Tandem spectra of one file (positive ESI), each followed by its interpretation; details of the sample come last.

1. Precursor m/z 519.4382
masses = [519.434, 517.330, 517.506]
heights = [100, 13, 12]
Best ion formula, uncertain: C31H60NaO4+. Another ion of the same compound would help confirm this. Elutes at 12.9 min.

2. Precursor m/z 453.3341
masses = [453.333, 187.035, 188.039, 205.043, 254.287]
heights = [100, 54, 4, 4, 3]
Best ion formula, uncertain: C28H46NaO3+. Confidence 0.58. Elutes at 12.4 min.
Annotated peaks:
- 453.333 precursor
- 187.035 C9H8NaO3+
Possible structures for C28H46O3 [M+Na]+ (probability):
- Cc1c(O)cc2c(c1C=O)OC(C)(CCCC(C)CCCC(C)CCCC(C)C)CC2, p=11%
- Cc1cc(O)c(C=O)c2c1OC(C)(CCCC(C)CCCC(C)CCCC(C)C)CC2, p=10%
- CC(=O)c1c(O)ccc2c1OC(C)(CCCC(C)CCCC(C)CCCC(C)C)CC2, p=6%
- CC(=O)c1cc2c(cc1O)OC(C)(CCCC(C)CCCC(C)CCCC(C)C)CC2, p=4%
- none of these, p=69%

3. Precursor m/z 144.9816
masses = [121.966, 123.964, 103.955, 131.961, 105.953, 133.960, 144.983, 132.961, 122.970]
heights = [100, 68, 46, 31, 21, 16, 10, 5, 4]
Reads as inorganic or metal-containing ion. Confidence 0.80. Elutes at 12.5 min.

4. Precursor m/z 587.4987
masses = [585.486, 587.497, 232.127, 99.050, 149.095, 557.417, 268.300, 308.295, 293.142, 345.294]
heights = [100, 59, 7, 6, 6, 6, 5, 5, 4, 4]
Best ion formula, uncertain: C36H68NaO4+. This scan alone may not settle the call. Elutes at 12.4 min.

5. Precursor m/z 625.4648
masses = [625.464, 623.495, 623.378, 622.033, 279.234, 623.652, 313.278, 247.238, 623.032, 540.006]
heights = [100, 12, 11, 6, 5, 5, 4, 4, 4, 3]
The ion is C34H66NaO8+. Another ion of the same compound would help confirm this. Elutes at 12.4 min.

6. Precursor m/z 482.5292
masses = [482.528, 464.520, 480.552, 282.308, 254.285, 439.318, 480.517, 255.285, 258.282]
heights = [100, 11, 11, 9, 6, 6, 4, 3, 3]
Best ion formula, uncertain: C32H68NO+. This spectrum alone may not be enough to confirm it. Elutes at 12.3 min.

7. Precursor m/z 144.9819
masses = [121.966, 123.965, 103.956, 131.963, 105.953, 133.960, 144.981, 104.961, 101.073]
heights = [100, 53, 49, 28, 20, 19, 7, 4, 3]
Reads as inorganic or metal-containing ion. Confidence 0.80. Elutes at 12.7 min.

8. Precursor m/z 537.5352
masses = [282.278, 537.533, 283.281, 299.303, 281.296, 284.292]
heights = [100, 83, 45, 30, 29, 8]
[M+H]+ of C34H68N2O2; a weak lead is N-[2-(hexadecanoylamino)ethyl]hexadecanamide, CCCCCCCCCCCCCCCC(=O)NCCNC(=O)CCCCCCCCCCCCCCC or something close to it. Likely class: Fatty Acyls. Confidence 0.68. Elutes at 12.6 min.
Annotated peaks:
- 537.533 precursor
- 282.278 C18H36NO+
- 281.296 C18H37N2+
Possible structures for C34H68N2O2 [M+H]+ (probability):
- N-[2-(hexadecanoylamino)ethyl]hexadecanamide, CCCCCCCCCCCCCCCC(=O)NCCNC(=O)CCCCCCCCCCCCCCC, p=68%
- none of these, p=32%

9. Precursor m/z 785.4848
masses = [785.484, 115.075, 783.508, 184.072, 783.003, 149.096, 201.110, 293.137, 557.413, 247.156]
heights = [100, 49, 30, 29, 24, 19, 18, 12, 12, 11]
Low-mass fragments fit 149.096 C10H13O+, 115.075 C6H11O2+. No confident formula. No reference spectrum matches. Elutes at 12.8 min.

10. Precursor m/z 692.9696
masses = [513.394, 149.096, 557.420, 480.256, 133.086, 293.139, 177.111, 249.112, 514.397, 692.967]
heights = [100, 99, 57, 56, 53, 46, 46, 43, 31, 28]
Low-mass fragments fit 149.096 C10H13O+, 133.086 C6H13O3+. Commonly read as 133.086 (polyethylene glycol unit), though other structures fit. No confident formula. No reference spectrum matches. Elutes at 12.2 min.

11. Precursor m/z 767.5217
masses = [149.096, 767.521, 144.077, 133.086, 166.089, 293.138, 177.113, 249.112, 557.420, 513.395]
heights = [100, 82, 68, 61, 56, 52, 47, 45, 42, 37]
Low-mass fragments fit 149.096 C10H13O+, 133.086 C6H13O3+. Commonly read as 133.086 (polyethylene glycol unit), though other structures fit. No confident formula. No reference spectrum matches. Elutes at 12.1 min.

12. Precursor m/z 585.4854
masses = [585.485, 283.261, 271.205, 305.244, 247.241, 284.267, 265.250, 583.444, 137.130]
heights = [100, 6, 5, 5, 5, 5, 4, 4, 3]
[M+Na]+ of C36H66O4; a weak lead is [(Z)-octadec-9-enoyl] (Z)-octadec-9-eneperoxoate, CCCCCCCCC=CCCCCCCCC(=O)OOC(=O)CCCCCCCC=CCCCCCCCC or something close to it. Confidence 0.59. Elutes at 12.4 min.
Annotated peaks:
- 585.485 precursor
- 305.244 C18H34NaO2+
- 283.261 C18H35O2+
- 271.205 C19H27O+
- 265.250 C16H34NaO+
- 247.241 C18H31+
Possible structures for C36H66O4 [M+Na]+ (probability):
- [(Z)-octadec-9-enoyl] (Z)-octadec-9-eneperoxoate, CCCCCCCCC=CCCCCCCCC(=O)OOC(=O)CCCCCCCC=CCCCCCCCC, p=59%
- none of these, p=41%

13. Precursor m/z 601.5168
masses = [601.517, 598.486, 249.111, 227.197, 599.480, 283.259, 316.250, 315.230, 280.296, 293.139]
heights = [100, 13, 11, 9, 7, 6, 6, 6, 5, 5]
The ion is C37H70NaO4+. Another ion of the same compound would help confirm this. Elutes at 12.3 min.

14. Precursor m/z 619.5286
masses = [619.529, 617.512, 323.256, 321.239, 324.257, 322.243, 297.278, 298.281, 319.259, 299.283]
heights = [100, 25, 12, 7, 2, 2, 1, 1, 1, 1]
Best ion formula, uncertain: C37H72NaO5+. Elutes at 12.6 min.

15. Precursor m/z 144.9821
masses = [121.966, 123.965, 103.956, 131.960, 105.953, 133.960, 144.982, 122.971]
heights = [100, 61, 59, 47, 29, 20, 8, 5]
Reads as inorganic or metal-containing ion. Confidence 0.80. Elutes at 12.8 min.

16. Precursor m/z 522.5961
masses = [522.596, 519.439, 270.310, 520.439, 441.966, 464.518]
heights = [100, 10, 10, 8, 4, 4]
The ion is C36H76N+. This scan alone may not settle the call. Elutes at 12.9 min.

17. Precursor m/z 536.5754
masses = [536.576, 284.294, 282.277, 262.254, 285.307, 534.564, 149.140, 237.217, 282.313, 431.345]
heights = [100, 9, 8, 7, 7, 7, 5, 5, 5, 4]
Likely formula C36H73NO ([M+H]+, ion C36H74NO+). Elutes at 12.4 min.

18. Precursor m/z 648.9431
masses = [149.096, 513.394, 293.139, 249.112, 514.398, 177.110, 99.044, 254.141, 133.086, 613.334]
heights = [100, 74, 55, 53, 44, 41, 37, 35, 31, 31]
Low-mass fragments fit 149.096 C10H13O+. No confident formula. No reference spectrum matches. Elutes at 12.3 min.

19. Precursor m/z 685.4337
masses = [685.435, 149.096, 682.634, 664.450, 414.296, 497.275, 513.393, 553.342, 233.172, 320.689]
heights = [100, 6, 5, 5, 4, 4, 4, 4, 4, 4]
Best ion formula, uncertain: C42H63NaO4P+. Another ion of the same compound would help confirm this. Elutes at 12.4 min.

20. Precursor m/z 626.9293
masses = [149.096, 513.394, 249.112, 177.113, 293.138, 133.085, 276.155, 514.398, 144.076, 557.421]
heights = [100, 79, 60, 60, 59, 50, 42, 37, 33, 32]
Low-mass fragments fit 144.076 C5H10N3O2+. No confident formula. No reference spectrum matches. Elutes at 12.3 min.

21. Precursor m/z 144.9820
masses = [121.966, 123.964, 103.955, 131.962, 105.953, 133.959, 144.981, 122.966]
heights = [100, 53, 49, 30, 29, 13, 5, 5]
Reads as inorganic or metal-containing ion. Confidence 0.80. Elutes at 12.8 min.

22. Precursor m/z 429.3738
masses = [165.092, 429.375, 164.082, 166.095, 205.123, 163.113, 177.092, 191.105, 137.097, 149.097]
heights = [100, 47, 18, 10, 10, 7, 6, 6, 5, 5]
The ion is C29H49O2+. This scan alone may not settle the call. Elutes at 13.1 min.

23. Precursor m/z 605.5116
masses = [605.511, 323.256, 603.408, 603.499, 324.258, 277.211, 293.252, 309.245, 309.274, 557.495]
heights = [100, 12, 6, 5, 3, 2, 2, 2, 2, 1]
The ion is C36H70NaO5+. Another ion of the same compound would help confirm this. Elutes at 13.0 min.

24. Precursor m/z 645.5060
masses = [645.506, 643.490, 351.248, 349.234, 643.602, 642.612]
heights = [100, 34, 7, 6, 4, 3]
Ranked ion formulas (unconfirmed): C35H69N2O8+ 0.16. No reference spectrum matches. Elutes at 13.0 min.

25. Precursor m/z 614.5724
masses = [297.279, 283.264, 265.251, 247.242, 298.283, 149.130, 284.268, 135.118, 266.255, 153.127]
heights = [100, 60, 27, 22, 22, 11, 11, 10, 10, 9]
[M+NH4]+ of C37H72O5; a weak lead is (18-methoxy-18-oxooctadecan-7-yl) 12-hydroxyoctadecanoate, CCCCCCC(O)CCCCCCCCCCC(=O)OC(CCCCCC)CCCCCCCCCCC(=O)OC or something close to it. Likely class: Fatty Acyls. Confidence 0.52. Elutes at 12.6 min.
Annotated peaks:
- 297.279 C19H37O2+
- 283.264 C18H35O2+
- 265.251 C18H33O+
- 247.242 C18H31+
- 153.127 C10H17O+
Possible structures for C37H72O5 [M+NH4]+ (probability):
- (18-methoxy-18-oxooctadecan-7-yl) 12-hydroxyoctadecanoate, CCCCCCC(O)CCCCCCCCCCC(=O)OC(CCCCCC)CCCCCCCCCCC(=O)OC, p=18%
- none of these, p=82%

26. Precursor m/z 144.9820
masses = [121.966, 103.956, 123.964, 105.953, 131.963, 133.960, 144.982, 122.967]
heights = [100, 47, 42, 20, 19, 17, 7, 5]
Reads as inorganic or metal-containing ion. Confidence 0.80. Elutes at 12.5 min.

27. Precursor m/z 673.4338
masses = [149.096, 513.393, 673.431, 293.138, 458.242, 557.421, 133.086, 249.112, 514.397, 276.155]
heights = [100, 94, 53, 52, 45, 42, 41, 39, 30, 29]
Low-mass fragments fit 149.096 C10H13O+, 133.086 C6H13O3+. Commonly read as 133.086 (polyethylene glycol unit), though other structures fit. No confident formula. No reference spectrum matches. Elutes at 12.2 min.

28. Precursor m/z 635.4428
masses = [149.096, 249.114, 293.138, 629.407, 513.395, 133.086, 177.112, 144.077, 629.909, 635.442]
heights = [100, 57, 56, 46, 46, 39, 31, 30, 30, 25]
Low-mass fragments fit 149.096 C10H13O+, 133.086 C6H13O3+. Commonly read as 133.086 (polyethylene glycol unit), though other structures fit. No confident formula. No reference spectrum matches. Elutes at 12.3 min.

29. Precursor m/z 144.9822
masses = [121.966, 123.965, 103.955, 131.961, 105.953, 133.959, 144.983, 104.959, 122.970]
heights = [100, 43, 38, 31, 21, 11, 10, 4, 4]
Reads as inorganic or metal-containing ion. Confidence 0.80. Elutes at 12.7 min.

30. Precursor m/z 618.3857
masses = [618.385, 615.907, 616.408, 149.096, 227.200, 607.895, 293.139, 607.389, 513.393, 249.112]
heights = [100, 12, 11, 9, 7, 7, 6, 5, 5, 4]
Low-mass fragments fit 149.096 C10H13O+. No confident formula. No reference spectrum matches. Elutes at 12.3 min.

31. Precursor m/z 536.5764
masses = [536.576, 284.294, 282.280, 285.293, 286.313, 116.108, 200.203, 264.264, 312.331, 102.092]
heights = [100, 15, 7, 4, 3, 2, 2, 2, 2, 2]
The ion is C36H74NO+. This scan alone may not settle the call. Confidence 0.94. Elutes at 12.3 min.
Annotated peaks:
- 536.576 precursor
- 284.294 C18H38NO+
- 282.280 C18H36NO+
- 116.108 C6H14NO+
Possible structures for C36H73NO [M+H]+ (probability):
- N-octadecyloctadecanamide, CCCCCCCCCCCCCCCCCCNC(=O)CCCCCCCCCCCCCCCCC, p=34%
- 16-methyl-N-(16-methylheptadecyl)heptadecanamide, CC(C)CCCCCCCCCCCCCCCNC(=O)CCCCCCCCCCCCCCC(C)C, p=13%
- none of these, p=53%

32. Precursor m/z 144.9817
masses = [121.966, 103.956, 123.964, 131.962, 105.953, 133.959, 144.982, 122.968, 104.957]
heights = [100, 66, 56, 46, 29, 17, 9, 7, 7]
Reads as inorganic or metal-containing ion. Confidence 0.80. Elutes at 12.4 min.

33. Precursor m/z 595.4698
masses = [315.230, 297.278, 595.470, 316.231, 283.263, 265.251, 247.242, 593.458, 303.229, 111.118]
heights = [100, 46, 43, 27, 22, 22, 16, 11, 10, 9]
No confident formula. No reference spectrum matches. Elutes at 12.7 min.

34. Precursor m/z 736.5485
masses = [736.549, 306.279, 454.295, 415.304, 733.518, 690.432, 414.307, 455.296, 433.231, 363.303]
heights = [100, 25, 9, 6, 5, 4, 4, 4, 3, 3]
Best ion formula, uncertain: C44H75NNaO6+. Confidence 0.56. Elutes at 13.0 min.
Annotated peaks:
- 736.549 precursor
- 454.295 C28H40NO4+
- 414.307 C25H43NaO3+•
- 306.279 C20H36NO+
Possible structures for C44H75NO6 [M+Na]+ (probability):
- CCCCCCCCC=CCCCCCCCC(=O)OC1CCC2(C)C(CCC3C2CC(O)C2(C)C(C(C)CCC(=O)NCC(=O)O)CCC32)C1 (in silico), p=12%
- none of these, p=88%

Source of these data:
Organism: Homo sapiens
Mass spectrometer: maXis
Study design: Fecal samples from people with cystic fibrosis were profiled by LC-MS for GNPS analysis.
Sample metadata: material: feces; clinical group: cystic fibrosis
Project: CF Fecal study
Accession: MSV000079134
